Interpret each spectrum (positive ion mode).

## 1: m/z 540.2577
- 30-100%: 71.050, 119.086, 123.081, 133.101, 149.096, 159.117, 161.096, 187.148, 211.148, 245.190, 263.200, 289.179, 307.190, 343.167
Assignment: Tentative formulas, best first: C23H43NO11P+ (score 0.26, explains 100%); C30H38NO8+ (score 0.21, explains 95%). Small ions: 159.117 C12H15+, 133.101 C10H13+, 123.081 C8H11O+, 119.086 C9H11+, 71.050 C4H7O+. RT = 5.5 min

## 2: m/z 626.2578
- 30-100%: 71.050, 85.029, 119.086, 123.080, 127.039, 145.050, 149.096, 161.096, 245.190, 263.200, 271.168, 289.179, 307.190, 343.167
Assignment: Best ion formula, uncertain: C36H37N2O8+. What was isolated is the M+1 isotope of that ion. RT = 5.6 min

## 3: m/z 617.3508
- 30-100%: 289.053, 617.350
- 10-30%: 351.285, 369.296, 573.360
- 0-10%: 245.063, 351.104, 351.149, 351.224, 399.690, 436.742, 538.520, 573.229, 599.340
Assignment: C29H54NaO12+; most likely C29H54O12 as [M+Na]+. No structure assigned. RT = 5.7 min.
Fragment ions: 245.063: C8H14NaO7+ | 289.053: C9H14NaO9+ | 351.285: C20H40NaO3+ | 369.296: C20H42NaO4+ | 573.360: C28H54NaO10+ (CO2 lost) | 599.340: C29H52NaO11+ (H2O lost) | 617.350: precursor

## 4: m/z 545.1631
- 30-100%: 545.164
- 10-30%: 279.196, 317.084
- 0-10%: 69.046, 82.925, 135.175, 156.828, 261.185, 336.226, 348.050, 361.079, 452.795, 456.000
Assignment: Best ion formula, uncertain: C25H30NaO12+. RT = 5.4 min.
Fragment ions: 261.185: C17H25O2+ | 279.196: C17H27O3+ | 317.084: C11H18NaO9+ | 545.164: precursor

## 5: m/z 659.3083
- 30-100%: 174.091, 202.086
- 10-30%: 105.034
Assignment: Best ion formula, uncertain: C36H43N4O8+. RT = 5.8 min.
Fragment ions: 105.034: C7H5O+ | 174.091: C11H12NO+ | 202.086: C12H12NO2+

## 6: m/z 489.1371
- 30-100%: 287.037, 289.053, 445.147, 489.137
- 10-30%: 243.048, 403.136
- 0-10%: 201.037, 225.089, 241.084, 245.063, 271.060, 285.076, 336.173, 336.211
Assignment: C22H26NaO11+; most likely C22H26O11 as [M+Na]+. No structure assigned. RT = 5.3 min.
Fragment ions: 201.037: C6H10NaO6+ | 225.089: C13H14NaO2+ | 241.084: C13H14NaO3+ | 243.048: C8H12NaO7+ | 245.063: C8H14NaO7+ | 271.060: C15H11O5+ | 285.076: C16H13O5+ | 287.037: C9H12NaO9+ | 289.053: C9H14NaO9+ | 403.136: C19H24NaO8+ (C3H2O3 lost) | 445.147: C21H26NaO9+ (CO2 lost) | 489.137: precursor

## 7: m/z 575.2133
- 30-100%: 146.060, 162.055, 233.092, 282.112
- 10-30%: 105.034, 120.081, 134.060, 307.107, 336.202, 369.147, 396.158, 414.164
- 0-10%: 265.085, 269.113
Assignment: Small ions: 120.081 C8H10N+. RT = 5.7 min

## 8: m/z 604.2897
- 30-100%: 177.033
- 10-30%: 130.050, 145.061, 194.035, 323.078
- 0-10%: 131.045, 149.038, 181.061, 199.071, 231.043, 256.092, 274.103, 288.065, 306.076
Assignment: Small ions: 145.061 C5H9N2O3+, 130.050 C5H8NO3+. RT = 5.5 min

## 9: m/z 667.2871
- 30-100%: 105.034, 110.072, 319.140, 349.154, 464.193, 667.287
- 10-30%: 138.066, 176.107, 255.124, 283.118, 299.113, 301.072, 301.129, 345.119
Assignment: Small ions: 138.066 C6H8N3O+. RT = 5.5 min

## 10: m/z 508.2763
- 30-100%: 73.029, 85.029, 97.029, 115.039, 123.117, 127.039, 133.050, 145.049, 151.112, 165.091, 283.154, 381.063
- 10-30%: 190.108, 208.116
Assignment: Tentative formulas, best first: C23H42NO11+ (score 0.72, explains 76%). The first would be C23H38O11 as [M+NH4]+. Under C23H42NO11+: peaks explained: 283.154 C15H23O5+, 190.108 C8H16NO4+, 165.091 C10H13O2+, 151.112 C10H15O+, 145.049 C6H9O4+, 133.050 C5H9O4+, 127.039 C6H7O3+, 123.117 C9H15+, 115.039 C5H7O3+, 97.029 C5H5O2+, 85.029 C4H5O2+, 73.029 C3H5O2+. RT = 5.5 min

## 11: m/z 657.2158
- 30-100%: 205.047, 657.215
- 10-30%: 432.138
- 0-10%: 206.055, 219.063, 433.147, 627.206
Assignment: Best ion formula, uncertain: C31H38NaO14+. RT = 5.2 min.
Fragment ions: 205.047: C9H10NaO4+ | 219.063: C10H12NaO4+ | 432.138: C20H25NaO9+• | 433.147: C20H26NaO9+ | 627.206: C30H36NaO13+ (CH2O lost) | 657.215: precursor

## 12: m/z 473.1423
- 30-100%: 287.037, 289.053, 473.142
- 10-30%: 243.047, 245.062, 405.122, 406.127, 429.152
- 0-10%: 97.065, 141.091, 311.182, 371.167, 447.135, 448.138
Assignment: C22H26NaO10+; most likely C22H26O10 as [M+Na]+. No structure assigned. RT = 5.6 min.
Fragment ions: 97.065: C6H9O+ | 141.091: C8H13O2+ | 243.047: C8H12NaO7+ | 245.062: C8H14NaO7+ | 287.037: C9H12NaO9+ | 289.053: C9H14NaO9+ | 406.127: C20H22O9+• | 429.152: C21H26NaO8+ (CO2 lost) | 473.142: precursor

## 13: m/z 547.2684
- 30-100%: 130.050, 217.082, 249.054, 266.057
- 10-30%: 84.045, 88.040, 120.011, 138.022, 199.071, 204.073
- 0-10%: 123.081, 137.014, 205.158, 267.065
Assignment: Small ions: 130.050 C5H8NO3+, 123.081 C8H11O+, 88.040 C3H6NO2+, 84.045 C4H6NO+. RT = 5.4 min

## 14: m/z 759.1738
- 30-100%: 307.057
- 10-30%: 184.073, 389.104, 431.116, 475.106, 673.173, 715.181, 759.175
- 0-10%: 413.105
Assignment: Tentative formulas, best first: C33H36NaO19+ (score 0.60, explains 80%); C30H35N2O21+ (score 0.08, explains 80%). The first would be C33H36O19 as [M+Na]+. Under C33H36NaO19+: fragments: 715.181 C32H36NaO17+, 673.173 C30H34NaO16+, 475.106 C17H24NaO14+, 431.116 C16H24NaO12+, 413.105 C16H22NaO11+, 307.057 C16H12NaO5+. Precursor loses C3H2O3 to 673.173. RT = 5.7 min

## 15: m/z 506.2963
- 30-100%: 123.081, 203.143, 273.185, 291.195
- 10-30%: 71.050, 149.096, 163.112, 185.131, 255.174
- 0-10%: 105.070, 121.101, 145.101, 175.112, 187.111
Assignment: Small ions: 163.112 C11H15O+, 149.096 C10H13O+, 145.101 C11H13+, 123.081 C8H11O+, 121.101 C9H13+, 105.070 C8H9+, 71.050 C4H7O+. RT = 5.4 min

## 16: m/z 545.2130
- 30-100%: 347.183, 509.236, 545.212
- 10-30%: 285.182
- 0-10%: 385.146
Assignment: Best ion formula, uncertain: C24H39ClNaO10+. RT = 5.4 min.
Fragment ions: 285.182: C17H26NaO2+ | 347.183: C18H28NaO5+ | 385.146: C16H26NaO9+ | 509.236: C24H38NaO10+ (HCl lost) | 545.212: precursor

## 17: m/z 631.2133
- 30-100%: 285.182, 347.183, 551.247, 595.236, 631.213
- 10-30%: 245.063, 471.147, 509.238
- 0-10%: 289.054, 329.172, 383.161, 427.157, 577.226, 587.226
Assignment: Precursor loses HCl to 595.236, HPO3 to 551.247. RT = 5.6 min

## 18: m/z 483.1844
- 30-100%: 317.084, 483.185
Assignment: C21H32NaO11+; most likely C21H32O11 as [M+Na]+. No structure assigned. This scan alone may not settle the call. RT = 5.2 min.
Fragment ions: 317.084: C11H18NaO9+ | 483.185: precursor

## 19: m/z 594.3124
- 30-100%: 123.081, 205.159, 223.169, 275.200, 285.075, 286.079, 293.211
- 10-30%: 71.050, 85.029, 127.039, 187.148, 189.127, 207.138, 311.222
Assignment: C27H48NO13+; most likely C27H44O13 as [M+NH4]+. No structure assigned. RT = 5.7 min.
Fragment ions: 71.050: C4H7O+ | 85.029: C4H5O2+ | 123.081: C8H11O+ | 127.039: C6H7O3+ | 187.148: C14H19+ | 189.127: C13H17O+ | 205.159: C14H21O+ | 207.138: C13H19O2+ | 223.169: C14H23O2+ | 275.200: C18H27O2+ | 285.075: C16H13O5+ | 293.211: C18H29O3+ | 311.222: C18H31O4+

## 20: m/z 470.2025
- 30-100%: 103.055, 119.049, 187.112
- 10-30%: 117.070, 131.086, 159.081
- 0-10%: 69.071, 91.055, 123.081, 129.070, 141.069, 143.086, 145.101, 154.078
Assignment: Best ion formula, uncertain: C22H32NO10+. RT = 5.8 min.
Fragment ions: 69.071: C5H9+ | 91.055: C7H7+ | 103.055: C8H7+ | 117.070: C9H9+ | 119.049: C8H7O+ | 123.081: C8H11O+ | 129.070: C10H9+ | 131.086: C10H11+ | 141.069: C11H9+ | 143.086: C11H11+ | 145.101: C11H13+ | 159.081: C11H11O+ | 187.112: C13H15O+

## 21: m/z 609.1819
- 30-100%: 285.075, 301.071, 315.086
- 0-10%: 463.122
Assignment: Tentatively COc1ccc(-c2oc3cc(OC4OC(CO)C(O)C(O)C4OC4OC(C)C(O)C(O)C4O)cc(O)c3c(=O)c2O)cc1 or a related isomer (C28H32O15, [M+H]+). RT = 5.6 min.
Fragment ions: 285.075: C16H13O5+ | 301.071: C16H13O6+ | 315.086: C17H15O6+ | 463.122: C22H23O11+

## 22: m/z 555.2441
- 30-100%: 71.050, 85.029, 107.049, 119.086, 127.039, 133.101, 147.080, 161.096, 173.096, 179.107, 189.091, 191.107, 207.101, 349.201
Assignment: C27H39O12+; most likely C27H38O12 as [M+H]+. No structure assigned. RT = 5.7 min.
Fragment ions: 71.050: C4H7O+ | 85.029: C4H5O2+ | 107.049: C7H7O+ | 119.086: C9H11+ | 127.039: C6H7O3+ | 133.101: C10H13+ | 147.080: C10H11O+ | 161.096: C11H13O+ | 173.096: C12H13O+ | 179.107: C11H15O2+ | 189.091: C12H13O2+ | 191.107: C12H15O2+ | 207.101: C12H15O3+ | 349.201: C20H29O5+

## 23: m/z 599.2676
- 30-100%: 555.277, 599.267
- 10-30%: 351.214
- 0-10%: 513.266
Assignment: Best ion formula, uncertain: C27H44NaO13+. This scan alone may not settle the call. RT = 5.7 min.
Fragment ions: 351.214: C18H32NaO5+ | 513.266: C24H42NaO10+ (C3H2O3 lost) | 555.277: C26H44NaO11+ (CO2 lost) | 599.267: precursor

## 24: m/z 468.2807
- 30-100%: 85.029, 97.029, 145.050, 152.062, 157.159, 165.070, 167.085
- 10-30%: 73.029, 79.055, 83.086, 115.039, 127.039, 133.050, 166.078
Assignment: Best ion formula, uncertain: C21H42NO10+. RT = 5.7 min.
Fragment ions: 73.029: C3H5O2+ | 79.055: C6H7+ | 83.086: C6H11+ | 85.029: C4H5O2+ | 97.029: C5H5O2+ | 115.039: C5H7O3+ | 127.039: C6H7O3+ | 133.050: C5H9O4+ | 145.050: C6H9O4+ | 152.062: C12H8+• | 157.159: C10H21O+ | 165.070: C13H9+ | 166.078: C13H10+• | 167.085: C13H11+

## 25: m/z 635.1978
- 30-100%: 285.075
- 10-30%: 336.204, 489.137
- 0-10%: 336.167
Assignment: Best ion formula, uncertain: C30H35O15+. RT = 5.8 min.
Chance of each structure for C30H34O15 [M+H]+: Linarin 4'''-acetate, COc1ccc(-c2cc(=O)c3c(O)cc(OC4OC(COC5OC(C)C(OC(C)=O)C(O)C5O)C(O)C(O)C4O)cc3o2)cc1, p=0.20 | none of these, p=0.80
Fragment ions: 285.075: C16H13O5+

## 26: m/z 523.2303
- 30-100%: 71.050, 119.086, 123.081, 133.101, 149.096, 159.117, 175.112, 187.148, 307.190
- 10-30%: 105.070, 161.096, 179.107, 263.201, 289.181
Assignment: Tentative formulas, best first: C23H40O11P+ (score 0.30, explains 100%); C28H36NaO8+ (score 0.08, explains 100%). Small ions: 159.117 C12H15+, 133.101 C10H13+, 123.081 C8H11O+, 119.086 C9H11+, 105.070 C8H9+, 71.050 C4H7O+. RT = 5.5 min

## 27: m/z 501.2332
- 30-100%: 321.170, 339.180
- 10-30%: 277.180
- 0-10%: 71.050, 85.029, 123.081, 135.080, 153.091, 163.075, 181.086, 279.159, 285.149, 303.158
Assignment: C24H37O11+; most likely C24H36O11 as [M+H]+. No structure assigned. RT = 5.2 min.
Fragment ions: 71.050: C4H7O+ | 85.029: C4H5O2+ | 123.081: C8H11O+ | 135.080: C9H11O+ | 153.091: C9H13O2+ | 163.075: C10H11O2+ | 181.086: C10H13O3+ | 277.180: C17H25O3+ | 279.159: C16H23O4+ | 303.158: C18H23O4+ | 321.170: C18H25O5+ | 339.180: C18H27O6+

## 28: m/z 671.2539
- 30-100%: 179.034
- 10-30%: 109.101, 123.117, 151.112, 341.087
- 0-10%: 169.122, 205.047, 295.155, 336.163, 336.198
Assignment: Small ions: 123.117 C9H15+, 109.101 C8H13+. RT = 5.2 min

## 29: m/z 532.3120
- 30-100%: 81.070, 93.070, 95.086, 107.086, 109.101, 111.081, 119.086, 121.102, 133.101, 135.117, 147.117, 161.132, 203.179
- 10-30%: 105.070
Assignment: Best ion formula, uncertain: C26H46NO10+. This ion alone may not settle the call. RT = 5.9 min.
Fragment ions: 81.070: C6H9+ | 93.070: C7H9+ | 95.086: C7H11+ | 105.070: C8H9+ | 107.086: C8H11+ | 109.101: C8H13+ | 111.081: C7H11O+ | 119.086: C9H11+ | 121.102: C9H13+ | 133.101: C10H13+ | 135.117: C10H15+ | 147.117: C11H15+ | 161.132: C12H17+ | 203.179: C15H23+

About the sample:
Organism: Leucanthemum
Acquired on: Orbitrap Fusion
Setting: botanical garden, adult live plants
Material: stem
Study: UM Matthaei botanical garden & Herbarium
Tags: Plant peptides
Repository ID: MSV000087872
